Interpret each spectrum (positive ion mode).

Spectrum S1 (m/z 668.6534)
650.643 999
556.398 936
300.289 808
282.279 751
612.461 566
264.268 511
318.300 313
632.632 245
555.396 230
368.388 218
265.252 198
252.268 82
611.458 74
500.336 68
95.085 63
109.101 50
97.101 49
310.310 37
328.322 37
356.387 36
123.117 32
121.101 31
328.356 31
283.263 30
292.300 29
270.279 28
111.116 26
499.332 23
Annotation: A weak lead: Cer 42:0;O3, C42H85NO4, [M+H]+. tR 3779 s.
Fragment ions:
95.085 C7H11+
97.101 C7H13+
109.101 C8H13+
252.268 C17H34N+
264.268 C18H34N+
265.252 C18H33O+
282.279 C18H36NO+
300.289 C18H38NO2+
318.300 C18H40NO3+
368.388 C24H50NO+
632.632 C42H82NO2+ loss of 2 H2O
650.643 C42H84NO3+ loss of H2O

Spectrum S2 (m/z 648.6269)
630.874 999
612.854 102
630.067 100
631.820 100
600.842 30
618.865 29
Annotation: Reads as inorganic or metal-containing ion. tR 3789 s.

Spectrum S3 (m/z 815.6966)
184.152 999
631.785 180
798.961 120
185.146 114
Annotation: Best ion formula, uncertain: C47H96N2O6P+. This scan alone may not settle the call. Much of the strong signal is not assigned to this ion. tR 3781 s.

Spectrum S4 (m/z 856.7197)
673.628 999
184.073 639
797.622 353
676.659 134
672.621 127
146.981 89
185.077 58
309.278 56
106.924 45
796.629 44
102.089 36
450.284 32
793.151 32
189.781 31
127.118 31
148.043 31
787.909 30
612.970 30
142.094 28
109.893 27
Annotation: Best ion formula, uncertain: C49H99N3O6P+. This ion alone may not settle the call. tR 3769 s.
Fragment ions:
309.278 C20H37O2+

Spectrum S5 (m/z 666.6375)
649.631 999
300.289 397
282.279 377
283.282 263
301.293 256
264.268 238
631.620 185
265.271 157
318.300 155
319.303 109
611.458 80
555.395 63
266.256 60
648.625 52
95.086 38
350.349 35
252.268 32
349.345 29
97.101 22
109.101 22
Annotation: Composition C42H84NO4+; not identified further. tR 3793 s.

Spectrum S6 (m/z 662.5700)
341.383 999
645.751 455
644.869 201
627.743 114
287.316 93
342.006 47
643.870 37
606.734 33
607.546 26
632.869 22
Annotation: Composition C41H76NO5+; not identified further. This scan alone may not settle the call. Much of the strong signal is not assigned to this ion. tR 3763 s.

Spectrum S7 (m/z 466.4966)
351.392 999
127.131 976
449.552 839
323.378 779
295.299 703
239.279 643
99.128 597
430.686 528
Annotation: Best ion formula, uncertain: C31H64NO+. tR 3786 s.

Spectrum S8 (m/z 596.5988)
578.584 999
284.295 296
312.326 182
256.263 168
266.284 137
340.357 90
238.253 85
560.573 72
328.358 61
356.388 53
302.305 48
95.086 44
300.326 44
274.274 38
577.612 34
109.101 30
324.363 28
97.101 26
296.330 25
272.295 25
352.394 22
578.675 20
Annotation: Likely the lipid Cer 38:0;O2 (C38H77NO3, [M+H]+). tR 3788 s.
Fragment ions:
95.086 C7H11+
238.253 C16H32N+
256.263 C16H34NO+
266.284 C18H36N+
284.295 C18H38NO+
300.326 C19H42NO+
302.305 C18H40NO2+
312.326 C20H42NO+
328.358 C21H46NO+
340.357 C22H46NO+
356.388 C23H50NO+
560.573 C38H74NO+ loss of 2 H2O
578.584 C38H76NO2+ loss of H2O

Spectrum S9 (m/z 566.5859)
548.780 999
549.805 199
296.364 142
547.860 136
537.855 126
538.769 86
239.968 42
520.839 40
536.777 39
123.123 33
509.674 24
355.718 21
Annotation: Best ion formula, uncertain: C37H76NO2+. This scan alone may not settle the call. tR 3775 s.

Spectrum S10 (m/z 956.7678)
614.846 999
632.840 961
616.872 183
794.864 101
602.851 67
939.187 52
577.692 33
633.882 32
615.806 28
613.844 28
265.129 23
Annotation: Best ion formula, uncertain: C62H102NO6+. Much of the strong signal is not assigned to this ion. tR 3779 s.

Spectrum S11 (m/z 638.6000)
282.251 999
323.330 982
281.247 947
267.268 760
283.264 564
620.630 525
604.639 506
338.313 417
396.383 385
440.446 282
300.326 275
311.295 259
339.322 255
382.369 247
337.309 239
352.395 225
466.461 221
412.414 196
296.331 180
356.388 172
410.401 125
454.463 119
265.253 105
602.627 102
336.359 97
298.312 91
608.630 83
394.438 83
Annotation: Mass differences fit HCl to 602.627. Formula: undetermined. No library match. tR 3794 s.

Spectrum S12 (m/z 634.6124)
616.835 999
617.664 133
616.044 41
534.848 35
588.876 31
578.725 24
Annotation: Composition C41H80NO3+; not identified further. This scan alone may not settle the call. Much of the strong signal is not assigned to this ion. tR 3797 s.

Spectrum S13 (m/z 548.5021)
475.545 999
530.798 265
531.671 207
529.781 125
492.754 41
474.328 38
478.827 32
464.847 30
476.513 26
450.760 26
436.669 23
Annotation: Best ion formula, uncertain: C35H66NO3+. This scan alone may not settle the call. Much of the strong signal is not assigned to this ion. tR 3766 s.

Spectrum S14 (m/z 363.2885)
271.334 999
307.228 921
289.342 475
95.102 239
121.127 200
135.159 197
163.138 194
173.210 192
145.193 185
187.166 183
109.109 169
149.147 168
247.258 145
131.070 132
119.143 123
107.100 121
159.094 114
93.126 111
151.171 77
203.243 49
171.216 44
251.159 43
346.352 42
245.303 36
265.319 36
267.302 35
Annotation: Composition C23H39O3+; not identified further. This scan alone may not settle the call. Much of the strong signal is not assigned to this ion. tR 3783 s.

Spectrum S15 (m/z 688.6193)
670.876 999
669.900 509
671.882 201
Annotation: Reads as inorganic or metal-containing ion. This scan alone may not settle the call. tR 3791 s.

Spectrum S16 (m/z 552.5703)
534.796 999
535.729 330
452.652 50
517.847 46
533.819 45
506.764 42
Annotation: Composition C36H74NO2+; not identified further. This scan alone may not settle the call. tR 3773 s.

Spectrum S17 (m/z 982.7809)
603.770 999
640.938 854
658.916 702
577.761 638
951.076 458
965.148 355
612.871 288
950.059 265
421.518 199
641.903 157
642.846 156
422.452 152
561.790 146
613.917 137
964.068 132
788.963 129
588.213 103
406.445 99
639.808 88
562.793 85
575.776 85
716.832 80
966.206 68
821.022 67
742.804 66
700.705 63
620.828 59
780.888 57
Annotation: Best ion formula, uncertain: C64H104NO6+. This scan alone may not settle the call. Much of the strong signal is not assigned to this ion. tR 3785 s.

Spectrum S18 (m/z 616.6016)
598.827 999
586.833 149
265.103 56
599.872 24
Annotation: Composition C41H78NO2+; not identified further. This scan alone may not settle the call. Much of the strong signal is not assigned to this ion. tR 3794 s.

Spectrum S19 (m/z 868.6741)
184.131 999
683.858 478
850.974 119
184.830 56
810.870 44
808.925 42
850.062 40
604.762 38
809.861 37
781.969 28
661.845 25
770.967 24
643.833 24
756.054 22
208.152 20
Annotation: Best ion formula, uncertain: C50H95NO8P+. This scan alone may not settle the call. Much of the strong signal is not assigned to this ion. tR 3766 s.

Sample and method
Sample origin: Homo sapiens
Mass spectrometer: LTQ Orbitrap Velos
Sample: method: lipidomics LC-MS/MS positive mode, HSS T3 column, LTQ Orbitrap Velos; time: 48 h; material: primary human airway epithelial cells; treatment: icMERS-CoV infection
Dataset: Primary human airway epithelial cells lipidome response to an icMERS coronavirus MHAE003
